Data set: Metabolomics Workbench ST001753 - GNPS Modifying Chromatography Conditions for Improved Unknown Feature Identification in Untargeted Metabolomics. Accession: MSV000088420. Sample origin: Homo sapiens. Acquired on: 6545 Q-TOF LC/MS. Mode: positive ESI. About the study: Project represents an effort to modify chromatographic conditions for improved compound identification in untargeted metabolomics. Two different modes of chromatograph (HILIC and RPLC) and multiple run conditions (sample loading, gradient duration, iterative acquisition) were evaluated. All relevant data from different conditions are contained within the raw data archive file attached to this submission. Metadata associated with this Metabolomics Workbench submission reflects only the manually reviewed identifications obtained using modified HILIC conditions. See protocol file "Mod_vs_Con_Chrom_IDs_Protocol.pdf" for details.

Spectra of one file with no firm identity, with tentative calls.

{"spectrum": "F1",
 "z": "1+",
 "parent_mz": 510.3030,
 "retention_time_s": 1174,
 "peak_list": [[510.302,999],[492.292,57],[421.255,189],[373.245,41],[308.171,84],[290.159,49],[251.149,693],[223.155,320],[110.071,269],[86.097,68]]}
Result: Tentatively CC(C)CC(NC(=O)CNC(=O)C(CC(C)C)NC(=O)C(N)Cc1cnc[nH]1)C(=O)NC(C)C(=O)O or a related isomer (C23H39N7O6, [M+H]+). Class: Polypeptides. Estimated probability 0.52.
Ranked candidates for C23H39N7O6 [M+H]+: CC(C)CC(NC(=O)CNC(=O)C(CC(C)C)NC(=O)C(N)Cc1cnc[nH]1)C(=O)NC(C)C(=O)O, p=32% | CCC(C)C(NC(=O)C(N)Cc1cnc[nH]1)C(=O)NCC(=O)NC(CC(C)C)C(=O)NC(C)C(=O)O (in silico), p=3% | other, p=65%

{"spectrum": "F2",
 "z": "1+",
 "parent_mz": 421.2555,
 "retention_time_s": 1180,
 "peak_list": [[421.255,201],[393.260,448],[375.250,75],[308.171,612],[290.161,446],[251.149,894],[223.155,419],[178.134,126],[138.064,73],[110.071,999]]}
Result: Losses from the precursor: CO to 393.260. Low-mass fragments fit 110.071 C5H8N3+. Possible markers: 110.071 (histidine immonium). Candidate ion formulas, none certain: C20H33N6O4+ 0.43.

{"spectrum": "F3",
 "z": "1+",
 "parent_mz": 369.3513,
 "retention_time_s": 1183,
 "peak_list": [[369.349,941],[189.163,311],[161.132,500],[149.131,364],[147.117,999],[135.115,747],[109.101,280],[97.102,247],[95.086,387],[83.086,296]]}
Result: Low-mass fragments fit 161.132 C12H17+, 109.101 C8H13+, 95.086 C7H11+, 83.086 C6H11+.

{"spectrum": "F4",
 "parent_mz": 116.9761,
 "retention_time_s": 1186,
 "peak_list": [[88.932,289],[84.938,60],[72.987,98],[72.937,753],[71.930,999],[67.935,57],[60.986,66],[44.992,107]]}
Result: Likely inorganic or metal-containing ion. Estimated probability 0.80.

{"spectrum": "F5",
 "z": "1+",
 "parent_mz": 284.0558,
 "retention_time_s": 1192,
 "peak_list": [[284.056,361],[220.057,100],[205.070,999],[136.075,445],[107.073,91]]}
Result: Tentatively Cc1c(OCC(F)(F)F)ccnc1CS(C)(=O)=O (C10H12F3NO3S, [M+H]+). Class: Pyridines and derivatives. Estimated probability 0.56.
Ranked candidates for C10H12F3NO3S [M+H]+: Cc1c(OCC(F)(F)F)ccnc1CS(C)(=O)=O, p=56% | Cc1c(OCC(F)(F)F)ccnc1CS(=O)CO, p=8% | other, p=36%

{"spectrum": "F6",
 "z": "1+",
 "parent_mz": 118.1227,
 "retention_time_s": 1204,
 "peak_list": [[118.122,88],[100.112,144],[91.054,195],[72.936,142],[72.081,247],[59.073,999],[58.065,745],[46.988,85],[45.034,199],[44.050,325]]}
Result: Losses from the precursor: H2O to 100.112, C2H6O to 72.081. Assigned ions: 100.112 C6H14N+, 72.081 C4H10N+, 58.065 C3H8N+, 45.034 C2H5O+, 44.050 C2H6N+. Likely N,N-Diethylethanolamine, CCN(CC)CCO (C6H15NO, [M+H]+). Class: Organonitrogen compounds. Estimated probability 0.78.
Ranked candidates for C6H15NO [M+H]+: N,N-Diethylethanolamine, CCN(CC)CCO, p=78% | other, p=22%

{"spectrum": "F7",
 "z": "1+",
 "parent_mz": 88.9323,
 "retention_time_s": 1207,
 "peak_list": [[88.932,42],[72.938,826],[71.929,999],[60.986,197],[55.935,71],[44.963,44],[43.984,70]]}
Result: Likely inorganic or metal-containing ion. Estimated probability 0.80.

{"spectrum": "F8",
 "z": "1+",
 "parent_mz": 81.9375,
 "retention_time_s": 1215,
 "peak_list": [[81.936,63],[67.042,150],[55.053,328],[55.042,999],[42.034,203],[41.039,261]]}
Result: Not annotated.

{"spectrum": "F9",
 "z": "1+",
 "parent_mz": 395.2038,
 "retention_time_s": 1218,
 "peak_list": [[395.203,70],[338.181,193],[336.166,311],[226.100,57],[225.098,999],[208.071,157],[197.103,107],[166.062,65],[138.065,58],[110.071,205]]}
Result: Ion C17H27N6O5+, likely [M+H]+ of C17H26N6O5; structure open. Estimated probability 0.75.

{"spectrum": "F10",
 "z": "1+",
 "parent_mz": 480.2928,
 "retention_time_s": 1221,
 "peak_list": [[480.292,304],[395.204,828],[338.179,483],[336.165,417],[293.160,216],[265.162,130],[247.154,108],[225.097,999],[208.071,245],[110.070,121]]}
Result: Low-mass fragments fit 110.070 C5H8N3+.

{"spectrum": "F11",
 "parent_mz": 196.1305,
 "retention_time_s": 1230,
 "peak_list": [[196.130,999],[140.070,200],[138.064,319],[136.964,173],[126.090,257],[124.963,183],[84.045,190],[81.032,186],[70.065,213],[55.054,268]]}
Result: Low-mass fragments fit 70.065 C4H8N+, 55.054 C4H7+. Possible markers: 70.065 (proline immonium).

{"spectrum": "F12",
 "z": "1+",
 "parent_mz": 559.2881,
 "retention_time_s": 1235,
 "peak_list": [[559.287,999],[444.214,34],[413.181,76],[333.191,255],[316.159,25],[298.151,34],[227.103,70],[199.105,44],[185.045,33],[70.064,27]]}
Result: Main product ions: 413.181 C21H25N4O5+, 298.151 C12H20N5O4+, 227.103 C11H11N6+. Best ion formula, uncertain: C27H39N6O7+. Class: Polypeptides. Estimated probability 0.80.
Ranked candidates for C27H38N6O7 [M+H]+: NCCCCC(NC(=O)C(Cc1c[nH]c2ccccc12)NC(=O)C(CCC(=O)O)NC(=O)C1CCCN1)C(=O)O (in silico), p=12% | NCCCCC(NC(=O)C(CCC(=O)O)NC(=O)C1CCCN1)C(=O)NC(Cc1c[nH]c2ccccc12)C(=O)O (in silico), p=4% | other, p=84%

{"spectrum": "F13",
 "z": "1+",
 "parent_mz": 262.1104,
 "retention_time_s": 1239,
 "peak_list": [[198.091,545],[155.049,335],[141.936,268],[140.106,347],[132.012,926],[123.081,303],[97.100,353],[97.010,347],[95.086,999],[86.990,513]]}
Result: Ion formula C11H20NO4S+; adduct and structure open. This scan alone may not settle the call.

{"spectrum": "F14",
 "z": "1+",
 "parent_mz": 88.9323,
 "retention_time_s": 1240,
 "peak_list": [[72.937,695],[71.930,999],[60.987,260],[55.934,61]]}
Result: Likely inorganic or metal-containing ion. Estimated probability 0.80.

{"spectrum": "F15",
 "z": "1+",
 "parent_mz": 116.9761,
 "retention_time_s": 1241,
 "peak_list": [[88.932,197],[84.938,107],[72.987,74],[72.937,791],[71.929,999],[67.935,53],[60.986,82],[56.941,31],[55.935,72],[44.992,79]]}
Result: Likely inorganic or metal-containing ion. Estimated probability 0.80.

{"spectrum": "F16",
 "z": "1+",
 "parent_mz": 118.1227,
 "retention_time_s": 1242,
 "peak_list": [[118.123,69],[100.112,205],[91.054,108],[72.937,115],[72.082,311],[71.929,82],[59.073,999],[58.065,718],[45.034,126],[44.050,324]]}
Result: Losses from the precursor: H2O to 100.112, C2H6O to 72.082. Likely N,N-Diethylethanolamine, CCN(CC)CCO (C6H15NO, [M+H]+). Class: Organonitrogen compounds. Estimated probability 0.79.
Ranked candidates for C6H15NO [M+H]+: N,N-Diethylethanolamine, CCN(CC)CCO, p=79% | other, p=21%

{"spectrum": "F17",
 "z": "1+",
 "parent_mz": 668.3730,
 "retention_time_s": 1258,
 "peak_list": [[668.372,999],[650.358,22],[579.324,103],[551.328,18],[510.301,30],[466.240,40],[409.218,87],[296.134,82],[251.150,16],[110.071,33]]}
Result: Ion C29H50N9O9+, likely [M+H]+ of C29H49N9O9; structure open. Class: Polypeptides. Estimated probability 0.87.

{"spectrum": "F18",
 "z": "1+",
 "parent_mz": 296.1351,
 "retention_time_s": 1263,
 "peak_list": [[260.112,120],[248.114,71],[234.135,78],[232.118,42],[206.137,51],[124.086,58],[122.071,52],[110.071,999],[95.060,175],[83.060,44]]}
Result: Main product ions: 234.135 C11H16N5O+, 110.071 C5H8N3+, 95.060 C5H7N2+. Best ion formula, uncertain: C12H18N5O4+. Estimated probability 0.78.

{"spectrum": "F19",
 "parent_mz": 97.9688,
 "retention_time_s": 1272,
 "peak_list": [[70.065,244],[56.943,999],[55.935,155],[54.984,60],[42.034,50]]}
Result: Likely inorganic or metal-containing ion. Estimated probability 0.80.

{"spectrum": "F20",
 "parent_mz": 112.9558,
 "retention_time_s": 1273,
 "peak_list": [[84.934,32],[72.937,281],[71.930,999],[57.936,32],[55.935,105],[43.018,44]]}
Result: Likely inorganic or metal-containing ion. Estimated probability 0.80.

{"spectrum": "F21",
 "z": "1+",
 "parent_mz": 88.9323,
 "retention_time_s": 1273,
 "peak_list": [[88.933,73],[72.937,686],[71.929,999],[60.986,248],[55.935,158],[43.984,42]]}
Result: Likely inorganic or metal-containing ion. Estimated probability 0.80.

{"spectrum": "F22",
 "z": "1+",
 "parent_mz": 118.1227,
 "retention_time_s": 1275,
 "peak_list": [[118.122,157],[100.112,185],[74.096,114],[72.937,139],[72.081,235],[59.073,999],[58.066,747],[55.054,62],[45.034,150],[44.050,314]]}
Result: Losses from the precursor: H2O to 100.112, C2H6O to 72.081. Assigned ions: 58.066 C3H8N+, 44.050 C2H6N+. Likely N,N-Diethylethanolamine, CCN(CC)CCO (C6H15NO, [M+H]+). Class: Organonitrogen compounds. Estimated probability 0.79.
Ranked candidates for C6H15NO [M+H]+: N,N-Diethylethanolamine, CCN(CC)CCO, p=79% | other, p=21%

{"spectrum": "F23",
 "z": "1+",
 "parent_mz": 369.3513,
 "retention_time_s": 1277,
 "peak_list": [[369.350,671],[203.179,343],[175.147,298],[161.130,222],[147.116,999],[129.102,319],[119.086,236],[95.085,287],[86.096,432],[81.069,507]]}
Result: Low-mass fragments fit 147.116 C11H15+, 129.102 C6H13N2O+, 95.085 C7H11+, 86.096 C5H12N+, 81.069 C6H9+.

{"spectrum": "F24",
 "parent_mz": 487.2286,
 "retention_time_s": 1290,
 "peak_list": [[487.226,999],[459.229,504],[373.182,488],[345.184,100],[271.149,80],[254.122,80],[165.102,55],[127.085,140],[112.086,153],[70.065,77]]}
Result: Low-mass fragments fit 112.086 C5H10N3+, 70.065 C4H8N+. Possible markers: 70.065 (proline immonium).

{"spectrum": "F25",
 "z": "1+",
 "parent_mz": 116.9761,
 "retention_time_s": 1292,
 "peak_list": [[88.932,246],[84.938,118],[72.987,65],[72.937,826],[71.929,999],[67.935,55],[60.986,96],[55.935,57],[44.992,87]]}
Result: Likely inorganic or metal-containing ion. Estimated probability 0.80.

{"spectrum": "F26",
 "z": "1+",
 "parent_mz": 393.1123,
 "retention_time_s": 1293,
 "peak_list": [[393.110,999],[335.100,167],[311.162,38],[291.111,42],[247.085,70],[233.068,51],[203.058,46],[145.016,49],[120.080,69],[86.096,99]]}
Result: Low-mass fragments fit 120.080 C8H10N+, 86.096 C5H12N+. Possible markers: 120.080 (phenylalanine immonium), 86.096 (leucine or isoleucine immonium).

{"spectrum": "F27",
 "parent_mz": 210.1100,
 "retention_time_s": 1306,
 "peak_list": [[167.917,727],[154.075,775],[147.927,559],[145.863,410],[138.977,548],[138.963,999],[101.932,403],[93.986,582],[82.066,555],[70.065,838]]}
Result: Low-mass fragments fit 70.065 C4H8N+. Possible markers: 70.065 (proline immonium).

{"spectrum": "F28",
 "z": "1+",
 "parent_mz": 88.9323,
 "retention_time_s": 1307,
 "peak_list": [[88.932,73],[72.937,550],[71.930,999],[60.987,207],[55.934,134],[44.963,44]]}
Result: Likely inorganic or metal-containing ion. Estimated probability 0.80.

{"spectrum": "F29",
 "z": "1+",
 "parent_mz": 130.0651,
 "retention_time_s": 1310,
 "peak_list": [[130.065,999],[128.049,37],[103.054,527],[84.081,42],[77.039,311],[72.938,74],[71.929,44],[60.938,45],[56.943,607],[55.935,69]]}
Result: Losses from the precursor: HCN to 103.054. Ion formula C9H8N+; adduct and structure open. Estimated probability 1.00.

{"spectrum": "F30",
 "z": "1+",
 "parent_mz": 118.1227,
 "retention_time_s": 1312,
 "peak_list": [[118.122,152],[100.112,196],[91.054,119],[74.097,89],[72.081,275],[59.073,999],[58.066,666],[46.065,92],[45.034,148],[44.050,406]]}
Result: Losses from the precursor: H2O to 100.112, C2H6O to 72.081. Likely N,N-Diethylethanolamine, CCN(CC)CCO (C6H15NO, [M+H]+). Class: Organonitrogen compounds. Estimated probability 0.79.
Ranked candidates for C6H15NO [M+H]+: N,N-Diethylethanolamine, CCN(CC)CCO, p=79% | other, p=21%

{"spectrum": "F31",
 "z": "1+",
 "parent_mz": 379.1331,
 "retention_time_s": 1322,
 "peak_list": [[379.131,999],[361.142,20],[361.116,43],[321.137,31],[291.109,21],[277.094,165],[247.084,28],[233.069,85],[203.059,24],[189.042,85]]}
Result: Unassigned.

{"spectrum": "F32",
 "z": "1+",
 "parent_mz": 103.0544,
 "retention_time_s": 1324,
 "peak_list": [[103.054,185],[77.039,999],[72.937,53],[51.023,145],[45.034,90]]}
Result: Best ion formula, uncertain: C8H7+. Estimated probability 0.81.

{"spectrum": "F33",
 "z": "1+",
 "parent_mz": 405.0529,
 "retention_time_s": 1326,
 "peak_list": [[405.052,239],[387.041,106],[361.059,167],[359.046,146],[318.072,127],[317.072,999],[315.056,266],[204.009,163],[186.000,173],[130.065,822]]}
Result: Losses from the precursor: H2O to 387.041, CH2O2 to 359.046. Low-mass fragments fit 130.065 C9H8N+. Possible markers: 130.065 (indole methylene). Candidate ion formulas, none certain: C19H12F3N2O3S+ 0.47; C15H18ClN2O7S+ 0.13.

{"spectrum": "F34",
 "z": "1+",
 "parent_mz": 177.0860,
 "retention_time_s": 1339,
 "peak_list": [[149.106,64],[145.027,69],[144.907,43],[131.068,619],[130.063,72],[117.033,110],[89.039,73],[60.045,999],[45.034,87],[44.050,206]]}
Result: Low-mass fragments fit 60.045 C2H6NO+, 45.034 C2H5O+.
